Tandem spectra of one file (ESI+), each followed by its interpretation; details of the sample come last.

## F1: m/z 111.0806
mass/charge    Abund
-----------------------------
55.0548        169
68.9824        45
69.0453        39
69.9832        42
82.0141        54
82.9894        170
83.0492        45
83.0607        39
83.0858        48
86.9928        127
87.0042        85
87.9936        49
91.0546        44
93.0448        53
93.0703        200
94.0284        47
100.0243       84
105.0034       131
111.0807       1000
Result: Ion formula probably C7H11O+. RT = 1.8 min

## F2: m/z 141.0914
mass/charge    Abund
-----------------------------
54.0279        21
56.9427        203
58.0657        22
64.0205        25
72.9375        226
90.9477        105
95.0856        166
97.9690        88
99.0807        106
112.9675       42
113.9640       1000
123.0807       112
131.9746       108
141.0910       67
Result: Ion C8H13O2+, likely [M+H]+ of C8H12O2; structure open. Much of the strong signal is not assigned to this ion. RT = 1.8 min

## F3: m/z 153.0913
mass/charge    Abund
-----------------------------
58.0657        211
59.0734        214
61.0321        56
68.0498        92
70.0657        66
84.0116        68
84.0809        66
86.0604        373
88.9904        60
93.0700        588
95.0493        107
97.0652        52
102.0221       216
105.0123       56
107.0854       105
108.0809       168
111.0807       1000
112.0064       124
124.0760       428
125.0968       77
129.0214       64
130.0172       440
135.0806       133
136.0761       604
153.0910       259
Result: Ion formula probably C9H13O2+. This scan alone may not settle the call. RT = 1.8 min

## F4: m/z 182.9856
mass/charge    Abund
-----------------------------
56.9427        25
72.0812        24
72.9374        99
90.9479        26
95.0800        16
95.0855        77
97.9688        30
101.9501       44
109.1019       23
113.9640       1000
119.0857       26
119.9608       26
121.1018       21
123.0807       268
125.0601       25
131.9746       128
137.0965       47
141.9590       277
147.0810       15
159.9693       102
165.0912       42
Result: Reads as inorganic or metal-containing ion. RT = 1.8 min

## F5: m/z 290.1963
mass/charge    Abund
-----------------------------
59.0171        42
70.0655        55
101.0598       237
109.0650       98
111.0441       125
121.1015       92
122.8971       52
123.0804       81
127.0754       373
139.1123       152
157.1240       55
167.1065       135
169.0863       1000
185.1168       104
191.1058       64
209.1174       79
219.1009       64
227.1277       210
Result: Ion formula probably C14H28NO5+. RT = 1.8 min.
Peak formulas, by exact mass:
  227.1277: C12H19O4+ (loss of C2H9NO)
  209.1174: C12H17O3+ (loss of C2H11NO2)
  185.1168: C10H17O3+
  139.1123: C9H15O+
  127.0754: C7H11O2+
  121.1015: C9H13+
  111.0441: C6H7O2+
  109.0650: C7H9O+
  101.0598: C5H9O2+

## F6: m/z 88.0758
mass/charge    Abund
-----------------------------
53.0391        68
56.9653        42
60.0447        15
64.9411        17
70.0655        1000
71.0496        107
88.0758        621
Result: Ion C4H10NO+, likely [M+H]+ of C4H9NO; structure open. This scan alone may not settle the call. RT = 1.7 min.
Peak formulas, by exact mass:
  88.0758: precursor
  71.0496: C4H7O+ (loss of NH3)
  70.0655: C4H8N+ (loss of H2O)
  53.0391: C4H5+ (loss of H2O + NH3)
Structure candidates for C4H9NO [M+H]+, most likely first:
  3-iminobutan-2-ol, CC(=N)C(C)O 0.12
  4-iminobutan-2-ol, CC(O)CC=N 0.07
  4-iminobutan-1-ol, N=CCCCO 0.05
  other 0.76

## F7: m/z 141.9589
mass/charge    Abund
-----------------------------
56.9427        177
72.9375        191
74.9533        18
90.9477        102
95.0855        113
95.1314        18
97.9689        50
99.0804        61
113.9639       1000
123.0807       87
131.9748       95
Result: Reads as iron adduct ion (FeC3H4NO2+). RT = 1.7 min

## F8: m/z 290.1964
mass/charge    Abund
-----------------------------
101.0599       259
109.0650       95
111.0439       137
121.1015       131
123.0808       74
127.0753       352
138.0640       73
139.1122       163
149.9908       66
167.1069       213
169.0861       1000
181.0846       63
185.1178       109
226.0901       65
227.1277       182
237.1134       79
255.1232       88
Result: Ion formula probably C14H28NO5+. RT = 1.7 min.
Peak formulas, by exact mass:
  227.1277: C12H19O4+ (loss of C2H9NO)
  185.1178: C10H17O3+
  139.1122: C9H15O+
  127.0753: C7H11O2+
  121.1015: C9H13+
  111.0439: C6H7O2+
  109.0650: C7H9O+
  101.0599: C5H9O2+

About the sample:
Organism or sample type: Homo sapiens
Instrument: Q Exactive
Method: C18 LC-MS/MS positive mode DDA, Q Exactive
Material: tooth crown (enamel and dentin)
Treatment: peroxymonosulfate bleaching
Data set: phase 3 300 human teeth samples
MassIVE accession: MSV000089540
